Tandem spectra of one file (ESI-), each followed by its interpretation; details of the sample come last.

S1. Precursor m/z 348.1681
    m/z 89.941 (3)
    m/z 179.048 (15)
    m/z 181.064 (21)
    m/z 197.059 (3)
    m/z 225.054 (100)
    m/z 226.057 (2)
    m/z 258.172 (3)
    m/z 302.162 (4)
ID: Not annotated. Retention 1.6 min. Collision energy 20.

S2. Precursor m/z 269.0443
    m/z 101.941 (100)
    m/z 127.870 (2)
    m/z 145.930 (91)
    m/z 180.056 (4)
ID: Likely inorganic or metal-containing ion. Retention 1.6 min. Collision energy 20.

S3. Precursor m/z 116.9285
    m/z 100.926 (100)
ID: Likely inorganic or metal-containing ion. Retention 1.6 min. Collision energy 45.

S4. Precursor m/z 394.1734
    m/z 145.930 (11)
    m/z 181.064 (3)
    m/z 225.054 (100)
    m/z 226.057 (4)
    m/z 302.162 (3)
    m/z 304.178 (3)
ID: Unknown. Retention 1.6 min. Collision energy 20.

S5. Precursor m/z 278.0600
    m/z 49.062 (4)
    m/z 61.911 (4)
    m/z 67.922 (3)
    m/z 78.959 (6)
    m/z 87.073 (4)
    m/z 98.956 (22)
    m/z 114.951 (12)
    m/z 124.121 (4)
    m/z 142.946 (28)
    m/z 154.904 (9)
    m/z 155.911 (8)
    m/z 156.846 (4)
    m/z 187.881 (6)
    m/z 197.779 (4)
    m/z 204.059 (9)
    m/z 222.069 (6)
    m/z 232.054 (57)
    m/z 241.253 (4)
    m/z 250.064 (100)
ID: Formula candidates: C12H12N3O3S- (score 0.28, explains 33%). Neutral losses: CO to 250.064, CH2O2 to 232.054. Retention 1.6 min. Collision energy 20.

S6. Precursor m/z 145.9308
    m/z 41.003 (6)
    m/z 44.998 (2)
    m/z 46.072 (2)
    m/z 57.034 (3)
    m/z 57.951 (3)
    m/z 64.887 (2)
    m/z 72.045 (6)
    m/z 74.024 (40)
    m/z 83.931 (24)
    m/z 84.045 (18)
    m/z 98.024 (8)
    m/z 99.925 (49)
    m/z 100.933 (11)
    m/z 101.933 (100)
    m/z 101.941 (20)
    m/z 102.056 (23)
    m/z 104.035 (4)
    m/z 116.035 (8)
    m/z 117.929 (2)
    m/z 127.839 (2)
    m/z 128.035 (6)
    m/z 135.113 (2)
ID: Likely inorganic or metal-containing ion. Retention 1.6 min. Collision energy 20.

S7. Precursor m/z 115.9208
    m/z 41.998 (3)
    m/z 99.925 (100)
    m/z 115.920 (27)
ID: Likely inorganic or metal-containing ion. Retention 1.6 min. Collision energy 35.

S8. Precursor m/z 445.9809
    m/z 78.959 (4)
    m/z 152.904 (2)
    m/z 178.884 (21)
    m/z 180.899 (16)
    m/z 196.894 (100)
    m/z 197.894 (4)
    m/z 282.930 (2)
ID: Likely inorganic or metal-containing ion. Retention 1.6 min. Collision energy 35.

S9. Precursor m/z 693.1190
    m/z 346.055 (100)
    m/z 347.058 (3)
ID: Ion formula probably C20H27N10O14P2-. Retention 1.6 min. Collision energy 20.

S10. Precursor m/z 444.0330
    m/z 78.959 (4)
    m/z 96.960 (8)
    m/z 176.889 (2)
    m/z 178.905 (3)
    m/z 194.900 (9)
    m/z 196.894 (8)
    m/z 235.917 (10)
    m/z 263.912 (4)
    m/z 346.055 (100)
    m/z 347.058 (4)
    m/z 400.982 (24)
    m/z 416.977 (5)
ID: Likely inorganic or metal-containing ion. Retention 1.7 min. Collision energy 20.

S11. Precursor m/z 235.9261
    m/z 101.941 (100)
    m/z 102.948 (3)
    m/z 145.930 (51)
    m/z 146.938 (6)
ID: Likely inorganic or metal-containing ion. Retention 1.7 min. Collision energy 20.

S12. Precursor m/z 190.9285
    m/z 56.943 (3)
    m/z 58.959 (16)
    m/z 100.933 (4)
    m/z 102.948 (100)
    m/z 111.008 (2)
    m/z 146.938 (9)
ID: Likely inorganic or metal-containing ion. Retention 1.7 min. Collision energy 20.

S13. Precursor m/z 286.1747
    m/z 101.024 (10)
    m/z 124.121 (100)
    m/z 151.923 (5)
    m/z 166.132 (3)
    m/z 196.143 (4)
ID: Neutral losses: C6H10O5 to 124.121. Retention 1.7 min. Collision energy 20.

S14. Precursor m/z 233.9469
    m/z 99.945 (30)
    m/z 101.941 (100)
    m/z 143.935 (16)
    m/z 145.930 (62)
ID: Likely inorganic or metal-containing ion. Retention 1.7 min. Collision energy 20.

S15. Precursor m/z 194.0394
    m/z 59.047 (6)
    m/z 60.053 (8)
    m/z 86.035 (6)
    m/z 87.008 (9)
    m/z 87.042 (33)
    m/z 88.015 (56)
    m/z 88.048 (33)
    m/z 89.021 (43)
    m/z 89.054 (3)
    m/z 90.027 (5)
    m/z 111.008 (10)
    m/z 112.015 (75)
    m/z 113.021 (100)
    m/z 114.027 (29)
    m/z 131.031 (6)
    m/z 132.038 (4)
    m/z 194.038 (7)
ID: Probably not a sample metabolite as such: magnesium adduct ion, MgC3H10N2O6-. Retention 1.8 min. Collision energy 20.

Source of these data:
Organism: Homo sapiens
Acquired on: Thermo Orbitrap Fusion Lumos Tribrid
Preparation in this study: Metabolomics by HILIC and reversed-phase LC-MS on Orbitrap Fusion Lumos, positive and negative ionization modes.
This injection: material: CAR-T cells; health: leukemia, short-term responder to CD19 CAR T therapy; treatment: untreated control; method: reversed-phase negative mode; outcome: Short term responders
Title: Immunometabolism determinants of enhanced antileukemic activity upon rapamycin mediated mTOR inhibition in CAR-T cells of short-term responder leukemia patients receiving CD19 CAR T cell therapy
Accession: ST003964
